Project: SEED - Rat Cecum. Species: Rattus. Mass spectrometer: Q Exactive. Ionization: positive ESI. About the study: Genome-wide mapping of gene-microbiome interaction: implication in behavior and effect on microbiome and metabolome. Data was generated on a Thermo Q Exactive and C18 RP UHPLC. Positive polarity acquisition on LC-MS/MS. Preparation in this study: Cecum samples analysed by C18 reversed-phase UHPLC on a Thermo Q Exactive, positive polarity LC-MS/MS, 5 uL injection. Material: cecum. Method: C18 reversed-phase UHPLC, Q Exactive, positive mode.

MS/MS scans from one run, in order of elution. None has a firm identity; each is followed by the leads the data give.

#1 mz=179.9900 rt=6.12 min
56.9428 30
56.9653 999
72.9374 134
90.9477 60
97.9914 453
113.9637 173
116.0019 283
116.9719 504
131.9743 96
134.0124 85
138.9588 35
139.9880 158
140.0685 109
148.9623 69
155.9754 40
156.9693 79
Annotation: Likely inorganic or metal-containing ion. Estimated probability 0.80.

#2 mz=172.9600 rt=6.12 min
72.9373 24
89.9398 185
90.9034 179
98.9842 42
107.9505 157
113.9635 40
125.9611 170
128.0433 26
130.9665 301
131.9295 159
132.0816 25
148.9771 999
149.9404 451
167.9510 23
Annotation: Likely inorganic or metal-containing ion. Estimated probability 0.80.

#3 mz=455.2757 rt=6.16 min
57.0339 55 C3H5O+
57.0703 76 C4H9+
62.0604 69
69.0702 62 C5H9+
71.0857 77 C5H11+
81.0699 38
83.0857 91 C6H11+
95.0853 59 C7H11+
97.1013 63 C7H13+
98.9841 469 H4O4P+
109.1010 37
111.1171 20
155.0103 999 C3H8O5P+
173.0211 145 C3H10O6P+
229.0470 115 C6H14O7P+
313.2734 188 C19H37O3+
314.2763 79
Annotation: Tentatively the lipid LPG O-15:1 (C21H43O8P, [M+H]+). Estimated probability 0.50.

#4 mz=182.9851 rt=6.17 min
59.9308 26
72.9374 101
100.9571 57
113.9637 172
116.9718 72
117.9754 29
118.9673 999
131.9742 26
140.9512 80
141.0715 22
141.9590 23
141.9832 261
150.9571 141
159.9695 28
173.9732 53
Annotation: Likely inorganic or metal-containing ion. Estimated probability 0.80.

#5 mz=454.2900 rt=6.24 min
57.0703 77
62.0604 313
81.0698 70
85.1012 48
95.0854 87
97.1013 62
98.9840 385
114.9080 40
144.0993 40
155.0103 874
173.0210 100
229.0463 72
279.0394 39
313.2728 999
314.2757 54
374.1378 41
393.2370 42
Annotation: Fragments with one fitting formula: 97.1013 C7H13+, 95.0854 C7H11+, 81.0698 C6H9+, 62.0604 C2H8NO+, 57.0703 C4H9+.

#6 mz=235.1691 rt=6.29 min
57.0704 148 C4H9+
96.8974 10
179.1064 280 C11H15O2+ loss of C4H8
235.1691 999 C15H23O2+ (precursor)
Annotation: [M+H]+ of C15H22O2; probably 3,5-Ditert-butyl-4-hydroxybenzaldehyde, CC(C)(C)c1cc(C=O)cc(C(C)(C)C)c1O or a near isomer. Estimated probability 0.81.
Chance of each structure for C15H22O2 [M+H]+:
- 3,5-Ditert-butyl-4-hydroxybenzaldehyde, CC(C)(C)c1cc(C=O)cc(C(C)(C)C)c1O: 44%
- 3,5-Di-tert-butylsalicylaldehyde, CC(C)(C)c1cc(C=O)c(O)c(C(C)(C)C)c1: 9%
- other: 47%

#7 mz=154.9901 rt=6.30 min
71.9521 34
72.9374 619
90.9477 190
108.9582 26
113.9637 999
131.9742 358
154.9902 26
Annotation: Likely inorganic or metal-containing ion. Estimated probability 0.80.

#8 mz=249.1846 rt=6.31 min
57.0703 191 C4H9+ from *C(C)(C)C
137.0595 37 C8H9O2+
193.1220 638 C12H17O2+ from *c1cc(C(C)=O)cc(C(C)(C)C)c1O
194.1247 81
235.9610 23
249.1847 999 C16H25O2+ (precursor)
Annotation: Likely 3',5'-Bis(tert-butyl)-4'-hydroxyacetophenone, CC(=O)c1cc(C(C)(C)C)c(O)c(C(C)(C)C)c1 (C16H24O2, [M+H]+). Estimated probability 0.76.
Chance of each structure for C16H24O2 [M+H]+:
- 3',5'-Bis(tert-butyl)-4'-hydroxyacetophenone, CC(=O)c1cc(C(C)(C)C)c(O)c(C(C)(C)C)c1: 76%
- 1-(3,5-ditert-butyl-2-hydroxyphenyl)ethanone, CC(=O)c1cc(C(C)(C)C)cc(C(C)(C)C)c1O: 3%
- 7-tert-butyl-2,2,8-trimethyl-3,4-dihydrochromen-6-ol, Cc1c2c(cc(O)c1C(C)(C)C)CCC(C)(C)O2: 3%
- other: 18%

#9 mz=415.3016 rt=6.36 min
59.9496 11
115.0364 308 C3H8NaO3+
145.1010 13 C11H13+
146.0954 12
259.9449 12
278.3474 13
397.3095 16
415.3027 999 C21H44NaO6+ (precursor)
Annotation: Best ion formula, uncertain: C21H44NaO6+. A better scan would help confirm this. Estimated probability 0.87.

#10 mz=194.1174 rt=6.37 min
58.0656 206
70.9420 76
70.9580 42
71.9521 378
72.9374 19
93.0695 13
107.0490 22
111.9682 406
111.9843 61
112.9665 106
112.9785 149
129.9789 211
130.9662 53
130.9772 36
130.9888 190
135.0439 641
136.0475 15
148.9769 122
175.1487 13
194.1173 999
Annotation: Likely formula C11H16NO2 ([M]+, ion C11H16NO2+).

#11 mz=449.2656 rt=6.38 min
57.0339 276 C3H5O+
57.0703 312 C4H9+
58.0724 60
63.8925 57
71.0859 352 C5H11+
78.0260 63
81.0701 158 C6H9+
85.1010 79 C6H13+
95.0855 150 C7H11+
98.0534 76
98.9841 587 H4O4P+
109.1011 144 C8H13+
136.9998 906 C3H6O4P+
155.0103 999 C3H8O5P+
193.0239 101
248.3104 72
313.2723 472
449.2659 428 C22H42O7P+ (precursor)
Annotation: Best ion formula, uncertain: C22H42O7P+. Another ion of the same compound would help confirm this. Estimated probability 0.55.

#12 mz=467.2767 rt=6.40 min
57.0340 55 C3H5O+
57.0704 235 C4H9+
71.0860 267 C5H11+
76.1093 37
81.0699 79 C6H9+
83.0859 44 C6H11+
85.1014 185 C6H13+
95.0857 216 C7H11+
97.1013 61 C7H13+
98.9840 60 H4O4P+
109.1013 77 C8H13+
123.1160 43 C9H15+
125.1640 46
137.0001 59 C3H6O4P+
155.0103 619 C3H8O5P+
166.0049 42
189.8201 46
293.2260 44
313.2729 999 C19H37O3+
314.2779 85
327.2889 86 C20H39O3+
449.2654 75 C22H42O7P+ loss of H2O
Annotation: Best ion formula, uncertain: C22H44O8P+. Class: Glycerophospholipids. Estimated probability 0.68.

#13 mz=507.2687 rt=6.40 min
57.0704 78 C4H9+
71.0859 114 C5H11+
81.0701 68 C6H9+
85.1014 61 C6H13+
146.0586 65
176.9917 510 C3H7NaO5P+
195.0031 999 C3H9NaO6P+
248.0438 68
313.2735 433 C19H37O3+
393.3058 82
507.2704 588 C22H45NaO9P+ (precursor)
Annotation: Likely the lipid LPG 16:0 (C22H45O9P, [M+Na]+). Estimated probability 0.89.

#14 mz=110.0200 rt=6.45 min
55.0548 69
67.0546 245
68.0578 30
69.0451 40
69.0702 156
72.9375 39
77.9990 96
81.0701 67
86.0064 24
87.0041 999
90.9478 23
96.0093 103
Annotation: Likely magnesium adduct ion: MgC2H4N3O+. A better scan would help confirm this. Estimated probability 0.90.

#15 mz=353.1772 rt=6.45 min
71.8954 35
72.9248 30
72.9375 45
136.0660 33
163.0297 35
224.1846 37
249.0600 39
285.1307 53
306.1834 35
331.1340 44
333.1511 344
335.1664 736 C20H20FN4+ loss of H2O
336.1707 67
351.1614 51
353.1773 999 C20H22FN4O+ (precursor)
Annotation: Best ion formula, uncertain: C20H22FN4O+. A better scan would help confirm this. Estimated probability 0.88.

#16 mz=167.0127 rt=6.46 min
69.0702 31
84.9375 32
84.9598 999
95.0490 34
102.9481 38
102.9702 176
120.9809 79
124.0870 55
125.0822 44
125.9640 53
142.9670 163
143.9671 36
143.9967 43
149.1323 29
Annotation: Likely inorganic or metal-containing ion. Estimated probability 0.80.
